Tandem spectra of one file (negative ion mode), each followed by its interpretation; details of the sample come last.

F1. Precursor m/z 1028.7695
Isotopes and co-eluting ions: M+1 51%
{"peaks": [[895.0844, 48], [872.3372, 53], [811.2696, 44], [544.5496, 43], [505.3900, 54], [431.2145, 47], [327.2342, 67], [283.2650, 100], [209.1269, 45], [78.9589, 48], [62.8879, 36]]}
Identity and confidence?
C61H107NO9P-; most likely C61H108NO9P as [M-H]-. No structure assigned. Likely class: Glycerophospholipids. A better scan would help confirm this. Confidence 0.84. tR 22.1 min. Collision energy 30.
Peaks: 78.9589 O3P-; 283.2650 C18H35O2-; 505.3900 C31H53O5-
Ranked candidates for C61H108NO9P [M-H]-: 19% CCC=CCC=CCC=CCC=CCC=CCC=CCCC(=O)OC(COC(=O)CCCCCCCCCCCCCCC)COP(=O)(O)OCCNC(=O)CCCCCCCCCCCCCCCCC; 11% CCC=CCC=CCC=CCC=CCC=CCC=CCCC(=O)OC(COC(=O)CCCCCCCCCCCCCCCCC)COP(=O)(O)OCCNC(=O)CCCCCCCCCCCCCCC; 5% CCC=CCC=CCC=CCC=CCC=CCC=CCCC(=O)OCC(COP(=O)(O)OCCNC(=O)CCCCCCCCCCCCCCCCC)OC(=O)CCCCCCCCCCCCCCC; 4% CCC=CCC=CCC=CCC=CCC=CCC=CCCC(=O)OCC(COP(=O)(O)OCCNC(=O)CCCCCCC)OC(=O)CCCCCCCCCCCCCCCCCCCCCCCCC; 3% CCC=CCC=CCC=CCC=CCC=CCC=CCCC(=O)OCC(COP(=O)(O)OCCNC(=O)CCCCCCCCC)OC(=O)CCCCCCCCCCCCCCCCCCCCCCC; 58% other

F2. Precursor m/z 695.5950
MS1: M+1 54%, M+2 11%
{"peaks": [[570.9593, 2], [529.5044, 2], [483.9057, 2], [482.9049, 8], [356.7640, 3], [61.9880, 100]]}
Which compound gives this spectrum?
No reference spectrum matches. Formula candidates: C41H79N2O6- (score 0.15, explains 32%). tR 21.8 min. Collision energy 30.

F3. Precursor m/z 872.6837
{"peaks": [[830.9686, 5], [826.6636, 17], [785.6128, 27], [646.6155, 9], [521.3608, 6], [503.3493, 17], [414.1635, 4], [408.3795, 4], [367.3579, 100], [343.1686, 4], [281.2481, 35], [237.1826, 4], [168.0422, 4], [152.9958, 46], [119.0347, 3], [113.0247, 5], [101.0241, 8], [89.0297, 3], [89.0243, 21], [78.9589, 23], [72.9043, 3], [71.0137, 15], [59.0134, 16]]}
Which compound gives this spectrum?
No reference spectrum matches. No confident formula. The spectrum may be mixed. tR 21.8 min. Collision energy 30.

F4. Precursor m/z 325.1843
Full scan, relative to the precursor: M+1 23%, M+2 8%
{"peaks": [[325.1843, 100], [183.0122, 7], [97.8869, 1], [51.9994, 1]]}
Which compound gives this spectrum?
Tentatively Dodecylbenzenesulfonic acid, CCCCCCCCCCCCc1ccc(S(=O)(=O)O)cc1 or a related isomer (C18H30O3S, [M-H]-). Likely class: Benzene and substituted derivatives. Confidence 0.52. tR 21.8 min. Collision energy 30.
Peaks: 183.0122 C8H7O3S- (C10H22 lost); 325.1843 C18H29O3S- (precursor)
Ranked candidates for C18H30O3S [M-H]-: 41% Dodecylbenzenesulfonic acid, CCCCCCCCCCCCc1ccc(S(=O)(=O)O)cc1; 9% 4-dodecan-3-ylbenzenesulfonic acid, CCCCCCCCCC(CC)c1ccc(S(=O)(=O)O)cc1; 4% 2-dodecylbenzenesulfonic acid, CCCCCCCCCCCCc1ccccc1S(=O)(=O)O; 46% other

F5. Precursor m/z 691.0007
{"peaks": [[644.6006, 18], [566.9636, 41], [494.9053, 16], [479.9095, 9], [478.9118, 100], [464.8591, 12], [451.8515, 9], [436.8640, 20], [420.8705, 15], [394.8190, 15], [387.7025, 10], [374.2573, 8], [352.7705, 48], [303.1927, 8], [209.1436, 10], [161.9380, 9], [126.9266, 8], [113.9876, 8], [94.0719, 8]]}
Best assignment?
Likely inorganic or metal-containing ion. Confidence 0.80. tR 22.0 min. Collision energy 30.

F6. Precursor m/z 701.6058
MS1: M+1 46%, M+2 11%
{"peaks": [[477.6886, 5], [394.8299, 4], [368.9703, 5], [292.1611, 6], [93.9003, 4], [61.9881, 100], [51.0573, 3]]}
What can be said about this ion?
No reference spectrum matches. Formula candidates: C40H81N2O7- (score 0.21, explains 44%). tR 21.9 min. Collision energy 30.

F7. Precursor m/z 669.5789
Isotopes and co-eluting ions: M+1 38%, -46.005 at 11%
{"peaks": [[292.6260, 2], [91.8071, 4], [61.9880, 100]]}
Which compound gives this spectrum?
Tentative composition C39H77N2O6-. Another ion of the same compound would help confirm this. Confidence 0.81. tR 21.8 min. Collision energy 30.

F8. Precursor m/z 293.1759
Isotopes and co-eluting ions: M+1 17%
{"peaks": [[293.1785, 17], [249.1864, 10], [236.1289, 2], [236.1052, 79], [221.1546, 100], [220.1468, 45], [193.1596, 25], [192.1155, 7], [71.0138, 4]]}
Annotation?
[M-H]- of C17H26O4; probably CC(C)(C)C1=CC(O)(CCC(=O)O)C=C(C(C)(C)C)C1=O or a near isomer. Likely class: Prenol lipids. Confidence 0.82. tR 21.8 min. Collision energy 30.
Peaks: 71.0138 C3H3O2-; 193.1596 C13H21O- (C4H4O3 lost); 220.1468 C14H20O2-•; 221.1546 C14H21O2- (C3H4O2 lost); 236.1052 C13H16O4-•; 249.1864 C16H25O2- (CO2 lost); 293.1785 C17H25O4- (precursor)
Ranked candidates for C17H26O4 [M-H]-: 46% CC(C)(C)C1=CC(O)(CCC(=O)O)C=C(C(C)(C)C)C1=O; 54% other

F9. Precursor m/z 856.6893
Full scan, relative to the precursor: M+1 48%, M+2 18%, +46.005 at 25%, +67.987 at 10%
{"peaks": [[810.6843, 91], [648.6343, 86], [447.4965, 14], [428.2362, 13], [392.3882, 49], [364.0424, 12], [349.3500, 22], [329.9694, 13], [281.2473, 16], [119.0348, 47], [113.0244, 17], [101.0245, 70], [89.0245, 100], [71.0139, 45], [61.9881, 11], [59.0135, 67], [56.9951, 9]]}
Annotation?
Tentative composition C49H94NO10-. Confidence 0.67. tR 22.0 min. Collision energy 30.
Peaks: 59.0135 C2H3O2-; 71.0139 C3H3O2-; 89.0245 C3H5O3-; 101.0245 C4H5O3-; 113.0244 C5H5O3-; 119.0348 C4H7O4-; 810.6843 C48H92NO8- (CH2O2 lost)

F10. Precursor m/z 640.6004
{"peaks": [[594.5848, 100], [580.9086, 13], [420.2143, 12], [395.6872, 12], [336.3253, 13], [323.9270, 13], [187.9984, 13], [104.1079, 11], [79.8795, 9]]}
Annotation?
Likely inorganic or metal-containing ion. Confidence 0.65. tR 22.0 min. Collision energy 30.

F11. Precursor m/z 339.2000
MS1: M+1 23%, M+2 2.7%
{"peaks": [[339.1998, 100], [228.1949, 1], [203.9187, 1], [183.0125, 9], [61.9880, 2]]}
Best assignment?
Tentative composition C19H31O3S-. A better scan would help confirm this. Confidence 0.70. tR 21.9 min. Collision energy 30.
Peaks: 183.0125 C8H7O3S- (C11H24 lost); 339.1998 C19H31O3S- (precursor)

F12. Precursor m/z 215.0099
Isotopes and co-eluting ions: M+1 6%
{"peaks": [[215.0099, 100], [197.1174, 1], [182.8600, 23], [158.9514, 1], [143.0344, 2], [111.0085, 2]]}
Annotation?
Tentative composition C10H3N2O4-. A better scan would help confirm this. tR 22.0 min. Collision energy 30.

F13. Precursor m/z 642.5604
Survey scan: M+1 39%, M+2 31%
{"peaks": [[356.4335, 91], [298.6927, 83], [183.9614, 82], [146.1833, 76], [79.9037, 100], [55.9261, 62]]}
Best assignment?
Likely inorganic or metal-containing ion. Confidence 0.65. tR 22.0 min. Collision energy 30.

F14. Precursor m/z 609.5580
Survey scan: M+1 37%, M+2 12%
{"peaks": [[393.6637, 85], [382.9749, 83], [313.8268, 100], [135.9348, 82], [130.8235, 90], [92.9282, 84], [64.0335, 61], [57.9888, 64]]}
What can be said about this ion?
Likely inorganic or metal-containing ion. Confidence 0.65. tR 22.1 min. Collision energy 30.

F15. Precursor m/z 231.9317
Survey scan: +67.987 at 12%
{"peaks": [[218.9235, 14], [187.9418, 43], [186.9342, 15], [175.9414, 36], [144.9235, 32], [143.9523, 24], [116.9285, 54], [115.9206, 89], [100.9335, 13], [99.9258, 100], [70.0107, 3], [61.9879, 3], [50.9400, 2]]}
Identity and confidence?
Likely inorganic or metal-containing ion. Confidence 0.80. tR 21.9 min. Collision energy 30.

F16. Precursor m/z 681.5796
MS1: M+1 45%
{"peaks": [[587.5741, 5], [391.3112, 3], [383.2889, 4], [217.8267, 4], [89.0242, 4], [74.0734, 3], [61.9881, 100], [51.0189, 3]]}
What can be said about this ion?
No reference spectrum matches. Formula candidates: C40H77N2O6- (score 0.32, explains 68%). tR 22.0 min. Collision energy 30.

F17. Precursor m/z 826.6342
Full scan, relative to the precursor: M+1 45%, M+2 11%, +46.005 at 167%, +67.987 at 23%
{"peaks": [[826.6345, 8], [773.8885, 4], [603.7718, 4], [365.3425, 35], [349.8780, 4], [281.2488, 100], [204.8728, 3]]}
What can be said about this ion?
Tentatively the lipid PE 42:2 (C47H90NO8P, [M-H]-). Confidence 0.60. tR 21.8 min. Collision energy 30.
Peaks: 281.2488 C18H33O2-; 365.3425 C24H45O2-; 826.6345 C47H89NO8P- (precursor)

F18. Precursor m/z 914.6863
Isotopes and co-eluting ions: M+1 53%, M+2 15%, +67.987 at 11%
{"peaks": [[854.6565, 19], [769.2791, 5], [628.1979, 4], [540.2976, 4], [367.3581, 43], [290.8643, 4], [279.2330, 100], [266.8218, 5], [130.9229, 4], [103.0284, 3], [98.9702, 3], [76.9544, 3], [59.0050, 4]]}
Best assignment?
The ion is C51H97NO10P-. Likely class: Glycerophospholipids. A better scan would help confirm this. Confidence 0.97. tR 21.8 min. Collision energy 30.
Peaks: 279.2330 C18H31O2-; 367.3581 C24H47O2-

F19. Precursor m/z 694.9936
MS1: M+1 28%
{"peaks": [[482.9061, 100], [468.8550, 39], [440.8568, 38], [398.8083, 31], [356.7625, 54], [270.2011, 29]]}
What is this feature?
Likely inorganic or metal-containing ion. Confidence 0.65. tR 21.7 min. Collision energy 30.

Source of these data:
Acquired on: Thermo Q Exactive Orbitrap
Run details: method: negative mode; run type: pooled QC; material: Heart; treatment: Control Diet; chromatography: Reversed phase; Imtakt Cadenza CD-C18 (150 x 2.1mm, 3um)
Data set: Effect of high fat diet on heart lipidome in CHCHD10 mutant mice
